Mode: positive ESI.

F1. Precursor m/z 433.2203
- +++ 30-100%: 107.050 [C7H7O+]	131.047 [C9H7O+]	173.060 [C11H9O2+]	189.128 [C13H17O+]	213.130 [C15H17O+]	214.126	307.171 [C21H23O2+]	349.180 [C23H25O3+]	361.182 [C24H25O3+]
- ++ 10-30%: 124.090	176.095	347.102	418.141	431.203
Interpretation: Ion C24H33O7+, likely [M+H]+ of C24H32O7; structure open. This scan alone may not settle the call. Elutes at 219 s.

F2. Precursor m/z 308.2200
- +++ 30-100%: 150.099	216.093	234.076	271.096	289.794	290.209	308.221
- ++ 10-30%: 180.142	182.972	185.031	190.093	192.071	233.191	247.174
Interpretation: Ion formula probably C18H30NO3+. This scan alone may not settle the call. Some main peaks are unassigned, so the spectrum may be mixed. Elutes at 227 s.

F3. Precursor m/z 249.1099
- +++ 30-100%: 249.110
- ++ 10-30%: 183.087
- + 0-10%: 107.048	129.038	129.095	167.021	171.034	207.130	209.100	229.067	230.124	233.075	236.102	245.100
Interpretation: Ion formula probably C12H18NaO4+. Another ion of the same compound would help confirm this. Elutes at 227 s.

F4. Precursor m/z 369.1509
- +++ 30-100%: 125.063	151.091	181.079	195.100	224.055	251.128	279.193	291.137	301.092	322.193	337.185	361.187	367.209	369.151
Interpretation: Ion formula C16H26NaO8+; adduct and structure open. Another ion of the same compound would help confirm this. Some main peaks are unassigned, so the spectrum may be mixed. Elutes at 228 s.

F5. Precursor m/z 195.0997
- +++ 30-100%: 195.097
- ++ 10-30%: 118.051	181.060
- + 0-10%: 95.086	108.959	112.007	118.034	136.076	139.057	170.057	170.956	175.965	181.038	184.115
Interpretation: Ion formula C9H16NaO3+; adduct and structure open. Another ion of the same compound would help confirm this. Elutes at 230 s.

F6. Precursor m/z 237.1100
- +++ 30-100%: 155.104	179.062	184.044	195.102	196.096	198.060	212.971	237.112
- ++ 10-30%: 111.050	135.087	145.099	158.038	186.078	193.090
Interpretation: Ion formula probably C11H18NaO4+. Another ion of the same compound would help confirm this. Some main peaks are unassigned, so the spectrum may be mixed. Elutes at 231 s.

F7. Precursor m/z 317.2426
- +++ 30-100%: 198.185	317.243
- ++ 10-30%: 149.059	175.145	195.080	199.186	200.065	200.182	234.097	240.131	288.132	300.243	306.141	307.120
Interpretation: Ion formula probably C16H33N2O4+. This scan alone may not settle the call. Elutes at 236 s.

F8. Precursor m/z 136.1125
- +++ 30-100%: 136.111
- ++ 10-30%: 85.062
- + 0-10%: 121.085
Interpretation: Ion formula probably C9H14N+. This scan alone may not settle the call. Elutes at 238 s.

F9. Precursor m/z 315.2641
- +++ 30-100%: 212.200 [C13H26NO+]
- ++ 10-30%: 213.203	315.266 [precursor]
- + 0-10%: 96.090	97.025	109.106	151.076 [C9H11O2+]	208.953	211.105	235.091	279.196	298.170	307.169	309.174
Interpretation: Ion formula C17H35N2O3+; adduct and structure open. This scan alone may not settle the call. Elutes at 241 s.
Chance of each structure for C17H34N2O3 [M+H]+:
- 0.48 2-[3-(decanoylamino)propyl-dimethylazaniumyl]acetate, CCCCCCCCCC(=O)NCCC[N+](C)(C)CC(=O)[O-]
- 0.52 something else

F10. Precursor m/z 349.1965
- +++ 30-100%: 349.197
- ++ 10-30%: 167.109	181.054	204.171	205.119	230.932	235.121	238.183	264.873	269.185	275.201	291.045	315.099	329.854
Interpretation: Ion formula probably C18H30NaO5+. Another ion of the same compound would help confirm this. Some main peaks are unassigned, so the spectrum may be mixed. Elutes at 244 s.

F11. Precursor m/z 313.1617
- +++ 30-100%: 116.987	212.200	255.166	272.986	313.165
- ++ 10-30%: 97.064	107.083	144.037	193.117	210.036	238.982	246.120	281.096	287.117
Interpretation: Ion formula probably C14H26NaO6+. Another ion of the same compound would help confirm this. Some main peaks are unassigned, so the spectrum may be mixed. Elutes at 244 s.

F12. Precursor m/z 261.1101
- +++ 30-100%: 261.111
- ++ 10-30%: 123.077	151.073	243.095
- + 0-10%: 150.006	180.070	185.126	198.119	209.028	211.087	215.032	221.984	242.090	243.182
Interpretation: Ion formula probably C13H18NaO4+. Another ion of the same compound would help confirm this. Elutes at 246 s.

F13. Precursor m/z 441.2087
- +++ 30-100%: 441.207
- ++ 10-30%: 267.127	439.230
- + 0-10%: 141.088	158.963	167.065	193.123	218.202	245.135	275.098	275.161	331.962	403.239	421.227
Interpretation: Ion formula probably C20H34NaO9+. Another ion of the same compound would help confirm this. Elutes at 248 s.

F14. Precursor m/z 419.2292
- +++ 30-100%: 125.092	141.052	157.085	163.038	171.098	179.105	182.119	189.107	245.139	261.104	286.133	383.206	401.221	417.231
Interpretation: Ion formula probably C20H35O9+. This scan alone may not settle the call. Elutes at 249 s.

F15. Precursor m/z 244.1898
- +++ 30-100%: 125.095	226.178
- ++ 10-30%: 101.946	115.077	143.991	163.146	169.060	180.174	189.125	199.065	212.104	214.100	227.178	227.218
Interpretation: Ion formula probably C13H26NO3+. Some main peaks are unassigned, so the spectrum may be mixed. Elutes at 250 s.

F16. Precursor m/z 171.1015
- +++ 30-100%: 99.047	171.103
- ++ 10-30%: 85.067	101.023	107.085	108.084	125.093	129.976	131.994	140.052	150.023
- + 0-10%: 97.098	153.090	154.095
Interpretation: Ion formula probably C9H15O3+. Elutes at 251 s.

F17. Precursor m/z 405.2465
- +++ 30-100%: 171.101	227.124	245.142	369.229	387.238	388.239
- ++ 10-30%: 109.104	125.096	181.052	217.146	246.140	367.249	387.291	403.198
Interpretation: Ion formula C20H37O8+; adduct and structure open. This scan alone may not settle the call. Some main peaks are unassigned, so the spectrum may be mixed. Elutes at 253 s.

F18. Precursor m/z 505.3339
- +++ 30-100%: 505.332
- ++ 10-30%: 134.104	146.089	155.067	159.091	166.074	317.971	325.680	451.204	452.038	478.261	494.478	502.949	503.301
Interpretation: Ion formula probably C24H50NaO9+. Another ion of the same compound would help confirm this. Some main peaks are unassigned, so the spectrum may be mixed. Elutes at 259 s.

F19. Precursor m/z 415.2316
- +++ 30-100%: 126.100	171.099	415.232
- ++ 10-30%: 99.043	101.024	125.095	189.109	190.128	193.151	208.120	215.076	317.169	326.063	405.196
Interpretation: Ion formula probably C21H35O8+. Another ion of the same compound would help confirm this. Some main peaks are unassigned, so the spectrum may be mixed. Elutes at 261 s.

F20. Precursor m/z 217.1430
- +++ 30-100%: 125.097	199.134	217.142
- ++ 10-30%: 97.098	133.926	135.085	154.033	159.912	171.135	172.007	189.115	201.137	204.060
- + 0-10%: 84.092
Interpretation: Ion formula C11H21O4+; adduct and structure open. Elutes at 262 s.

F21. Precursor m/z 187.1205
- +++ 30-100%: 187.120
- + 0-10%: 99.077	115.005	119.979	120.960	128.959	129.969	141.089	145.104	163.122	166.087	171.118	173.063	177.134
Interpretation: Ion formula probably C10H16N2Na+. Another ion of the same compound would help confirm this. Elutes at 263 s.

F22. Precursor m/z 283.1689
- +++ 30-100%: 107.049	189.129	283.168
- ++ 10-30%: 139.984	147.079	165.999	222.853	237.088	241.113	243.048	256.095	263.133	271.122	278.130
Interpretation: Ion formula probably C19H23O2+. Some main peaks are unassigned, so the spectrum may be mixed. Elutes at 267 s.

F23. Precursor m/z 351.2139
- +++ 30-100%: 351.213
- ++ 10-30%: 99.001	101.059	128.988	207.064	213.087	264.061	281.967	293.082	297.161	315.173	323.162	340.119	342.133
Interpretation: Ion formula probably C18H32NaO5+. Another ion of the same compound would help confirm this. Some main peaks are unassigned, so the spectrum may be mixed. Elutes at 269 s.

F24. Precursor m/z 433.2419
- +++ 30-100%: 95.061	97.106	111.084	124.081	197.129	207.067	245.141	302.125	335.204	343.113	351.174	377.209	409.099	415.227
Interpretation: Ion formula C21H37O9+; adduct and structure open. This scan alone may not settle the call. Some main peaks are unassigned, so the spectrum may be mixed. Elutes at 269 s.

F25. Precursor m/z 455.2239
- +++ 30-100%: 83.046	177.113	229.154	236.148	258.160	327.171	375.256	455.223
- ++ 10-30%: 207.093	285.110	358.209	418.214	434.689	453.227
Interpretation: Ion formula probably C21H36NaO9+. Another ion of the same compound would help confirm this. Elutes at 270 s.

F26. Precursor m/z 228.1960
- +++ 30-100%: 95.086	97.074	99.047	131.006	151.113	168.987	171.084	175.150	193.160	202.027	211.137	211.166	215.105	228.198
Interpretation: Ion formula probably C13H26NO2+. Some main peaks are unassigned, so the spectrum may be mixed. Elutes at 270 s.

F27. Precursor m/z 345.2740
- +++ 30-100%: 226.216 [C14H28NO+]	345.275 [precursor]
- ++ 10-30%: 227.220
- + 0-10%: 120.065 [C4H10NO3+]	287.197
Interpretation: Ion formula probably C18H37N2O4+. This scan alone may not settle the call. Elutes at 272 s.
Chance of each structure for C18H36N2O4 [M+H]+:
- 0.36 CCCCCCCCCCCC(=O)NCCN(CCO)CC(=O)O
- 0.64 something else

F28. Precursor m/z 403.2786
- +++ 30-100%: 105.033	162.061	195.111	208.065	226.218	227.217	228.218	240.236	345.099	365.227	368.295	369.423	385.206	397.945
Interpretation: Ion formula probably C20H39N2O6+. This scan alone may not settle the call. Some main peaks are unassigned, so the spectrum may be mixed. Elutes at 274 s.

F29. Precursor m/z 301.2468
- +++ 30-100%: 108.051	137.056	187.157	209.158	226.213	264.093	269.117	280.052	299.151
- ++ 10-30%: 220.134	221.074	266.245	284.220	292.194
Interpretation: Ion formula C16H33N2O3+; adduct and structure open. This scan alone may not settle the call. Some main peaks are unassigned, so the spectrum may be mixed. Elutes at 275 s.

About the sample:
Species: Homo sapiens
MS platform: maXis
Sample: method: maXis Impact, ESI positive; material: phone surface swab; time: 4 months after first collection (Time2); extract: ethanol-water (1:1)
Title: Trace detection 10 volunteers 4 months later Time2
MassIVE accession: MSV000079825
